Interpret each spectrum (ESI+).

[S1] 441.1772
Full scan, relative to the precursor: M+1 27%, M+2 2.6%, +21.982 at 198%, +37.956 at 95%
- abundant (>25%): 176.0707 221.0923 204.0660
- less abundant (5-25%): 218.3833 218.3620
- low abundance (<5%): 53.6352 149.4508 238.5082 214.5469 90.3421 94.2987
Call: Ion formula C22H25N4O6+; adduct and structure open. It comes off at 1.5 min. Collision energy 30.
Fragment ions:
m/z 221.0923 C11H13N2O3+
m/z 204.0660 C11H10NO3+
m/z 176.0707 C10H10NO2+

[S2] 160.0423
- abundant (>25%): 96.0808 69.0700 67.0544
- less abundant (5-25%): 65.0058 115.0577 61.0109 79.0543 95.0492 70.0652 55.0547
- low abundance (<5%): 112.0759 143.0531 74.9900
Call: C6H10NO2S+; most likely C6H9NO2S as [M+H]+. No structure assigned. The spectrum may be mixed. It comes off at 1.2 min. Collision energy 30.
Fragment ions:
m/z 96.0808 C6H10N+ (O2S lost)
m/z 95.0492 C6H7O+ (H3NOS lost)
m/z 79.0543 C6H7+ (H3NO2S lost)
m/z 70.0652 C4H8N+ (C2H2O2S lost)
m/z 69.0700 C5H9+ (CHNO2S lost)
m/z 67.0544 C5H7+ (CH3NO2S lost)
m/z 65.0058 CH5OS+ (C5H5NO lost)
m/z 61.0109 C2H5S+ (C4H5NO2 lost)
m/z 55.0547 C4H7+

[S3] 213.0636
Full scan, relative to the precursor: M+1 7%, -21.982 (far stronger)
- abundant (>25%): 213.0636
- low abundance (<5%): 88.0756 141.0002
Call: Ion formula C10H10N2NaO2+; adduct and structure open. This ion alone may not settle the call. It comes off at 1.5 min. Collision energy 30.

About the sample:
Sample origin: Arabidopsis thaliana
Instrument: Thermo Q Exactive HF hybrid Orbitrap
This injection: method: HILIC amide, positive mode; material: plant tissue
Data set: Arabidopsis Nit1 knockout metabolomics
